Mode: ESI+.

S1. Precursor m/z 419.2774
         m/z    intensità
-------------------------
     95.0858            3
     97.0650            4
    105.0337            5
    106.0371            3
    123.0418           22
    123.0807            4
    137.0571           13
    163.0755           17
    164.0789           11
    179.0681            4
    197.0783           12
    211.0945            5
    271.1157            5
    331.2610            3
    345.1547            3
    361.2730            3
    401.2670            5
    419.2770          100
Best ion formula, uncertain: C23H40NaO5+. This scan alone may not settle the call. It comes off at 10.7 min.

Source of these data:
Source given for the study: Coral
MS platform: Q Exactive
Dataset: Coral Organelles
